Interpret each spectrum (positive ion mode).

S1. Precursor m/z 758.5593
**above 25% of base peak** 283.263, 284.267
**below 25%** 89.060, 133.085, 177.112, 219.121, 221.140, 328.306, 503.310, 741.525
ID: [M+NH4]+ of C38H76O13; a weak lead is CCCCCCCCCCCCCCCC(=O)OCCOCCOCCOCCOCCOCCOCCOCCOCCOCCOCCO or something close to it. This scan alone may not settle the call. RT 505 s.
Fragment ions: 89.060 C4H9O2+; 133.085 C6H13O3+; 177.112 C8H17O4+; 219.121 C10H19O5+; 283.263 C18H35O2+; 503.310 C22H47O12+
Ranked candidates for C38H76O13 [M+NH4]+: 0.62 CCCCCCCCCCCCCCCC(=O)OCCOCCOCCOCCOCCOCCOCCOCCOCCOCCOCCO; 0.38 not listed

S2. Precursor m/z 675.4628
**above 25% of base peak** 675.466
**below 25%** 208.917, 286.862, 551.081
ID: Composition C34H68NaO11+; not identified further. Another ion of the same compound would help confirm this. RT 508 s.

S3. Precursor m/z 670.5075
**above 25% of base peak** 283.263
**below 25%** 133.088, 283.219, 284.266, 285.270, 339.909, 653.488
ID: [M+NH4]+ of C34H68O11; probably CCCCCCCCCCCCCCCC(=O)OCCOCCOCCOCCOCCOCCOCCOCCOCCO or a near isomer. Class: Fatty Acyls. RT 511 s.
Fragment ions: 133.088 C6H13O3+; 283.263 C18H35O2+
Ranked candidates for C34H68O11 [M+NH4]+: 0.70 CCCCCCCCCCCCCCCC(=O)OCCOCCOCCOCCOCCOCCOCCOCCOCCO; 0.30 not listed

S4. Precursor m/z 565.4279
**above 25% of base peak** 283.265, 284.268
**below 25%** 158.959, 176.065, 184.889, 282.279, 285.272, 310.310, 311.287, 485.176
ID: [M+H]+ of C30H60O9; probably CCCCCCCCCCCCCCCC(=O)OCCOCCOCCOCCOCCOCCOCCO or a near isomer. RT 516 s.
Fragment ions: 283.265 C18H35O2+
Ranked candidates for C30H60O9 [M+H]+: 0.73 CCCCCCCCCCCCCCCC(=O)OCCOCCOCCOCCOCCOCCOCCO; 0.27 not listed

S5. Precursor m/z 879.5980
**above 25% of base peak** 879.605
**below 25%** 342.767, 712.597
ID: Best ion formula, uncertain: C44H88NaO15+. Another ion of the same compound would help confirm this. RT 544 s.

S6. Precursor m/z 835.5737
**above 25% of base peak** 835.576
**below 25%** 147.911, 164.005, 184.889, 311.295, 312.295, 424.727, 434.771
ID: Composition C42H84NaO14+; not identified further. Another ion of the same compound would help confirm this. RT 547 s.

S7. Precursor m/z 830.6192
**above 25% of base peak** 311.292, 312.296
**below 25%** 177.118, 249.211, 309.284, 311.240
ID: [M+NH4]+ of C42H84O14; a weak lead is CCCCCCCCCCCCCCCCCC(=O)OCCOCCOCCOCCOCCOCCOCCOCCOCCOCCOCCOCCO or something close to it. Class: Fatty Acyls. RT 548 s.
Fragment ions: 311.240 C22H31O+; 311.292 C20H39O2+
Ranked candidates for C42H84O14 [M+NH4]+: 0.67 CCCCCCCCCCCCCCCCCC(=O)OCCOCCOCCOCCOCCOCCOCCOCCOCCOCCOCCOCCO; 0.33 not listed

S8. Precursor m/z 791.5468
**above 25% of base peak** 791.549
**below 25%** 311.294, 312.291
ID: Likely formula C40H80O13 ([M+Na]+, ion C40H80NaO13+). Another ion of the same compound would help confirm this. RT 549 s.
Fragment ions: 311.294 C20H39O2+; 791.549 C40H80NaO13+ precursor

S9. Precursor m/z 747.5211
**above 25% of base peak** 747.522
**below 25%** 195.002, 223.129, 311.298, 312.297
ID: Composition C38H76NaO12+; not identified further. Another ion of the same compound would help confirm this. RT 551 s.

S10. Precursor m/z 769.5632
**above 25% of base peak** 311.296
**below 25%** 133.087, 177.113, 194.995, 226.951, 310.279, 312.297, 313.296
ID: Best ion formula, uncertain: C40H81O13+. This scan alone may not settle the call. RT 551 s.
Fragment ions: 133.087 C6H13O3+; 177.113 C8H17O4+; 311.296 C20H39O2+

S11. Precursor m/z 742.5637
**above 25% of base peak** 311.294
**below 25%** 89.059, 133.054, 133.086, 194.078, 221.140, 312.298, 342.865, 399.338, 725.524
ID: [M+NH4]+ of C38H76O12; a weak lead is CCCCCCCCCCCCCCCCCC(=O)OCCOCCOCCOCCOCCOCCOCCOCCOCCOCCO or something close to it. Class: Fatty Acyls. RT 551 s.
Fragment ions: 89.059 C4H9O2+; 133.086 C6H13O3+; 221.140 C10H21O5+; 311.294 C20H39O2+
Ranked candidates for C38H76O12 [M+NH4]+: 0.66 CCCCCCCCCCCCCCCCCC(=O)OCCOCCOCCOCCOCCOCCOCCOCCOCCOCCO; 0.34 not listed

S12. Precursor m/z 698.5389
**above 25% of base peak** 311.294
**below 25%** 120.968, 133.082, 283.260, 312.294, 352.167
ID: [M+NH4]+ of C36H72O11; a weak lead is CCCCCCCCCCCCCCCCCC(=O)OCCOCCOCCOCCOCCOCCOCCOCCOCCO or something close to it. RT 555 s.
Fragment ions: 311.294 C20H39O2+
Ranked candidates for C36H72O11 [M+NH4]+: 0.68 CCCCCCCCCCCCCCCCCC(=O)OCCOCCOCCOCCOCCOCCOCCOCCOCCO; 0.32 not listed

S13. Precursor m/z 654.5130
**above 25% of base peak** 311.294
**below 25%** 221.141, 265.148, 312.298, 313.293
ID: [M+NH4]+ of C34H68O10; probably CCCCCCCCCCCCCCCCCC(=O)OCCOCCOCCOCCOCCOCCOCCOCCO or a near isomer. Class: Fatty Acyls. RT 556 s.
Fragment ions: 311.294 C20H39O2+
Ranked candidates for C34H68O10 [M+NH4]+: 0.72 CCCCCCCCCCCCCCCCCC(=O)OCCOCCOCCOCCOCCOCCOCCOCCO; 0.28 not listed

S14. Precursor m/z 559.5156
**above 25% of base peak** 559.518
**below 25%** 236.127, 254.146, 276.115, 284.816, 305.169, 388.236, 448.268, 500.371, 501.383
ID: Best ion formula, uncertain: C34H68N2NaO2+. Another ion of the same compound would help confirm this. RT 573 s.

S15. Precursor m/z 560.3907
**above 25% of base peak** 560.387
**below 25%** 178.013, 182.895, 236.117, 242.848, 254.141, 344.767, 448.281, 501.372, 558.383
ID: Likely formula C31H55NO6 ([M+Na]+, ion C31H55NNaO6+). This scan alone may not settle the call. RT 574 s.
Fragment ions: 254.141 C13H20NO4+; 560.387 C31H55NNaO6+ precursor

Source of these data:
Acquired on: maXis
Sample metadata: time: 3 h; setting: bioreactor; treatment: Tyrosocholic acid
Project: Bile Acid Bioreactor Samples
Keywords: Bile Acids
MassIVE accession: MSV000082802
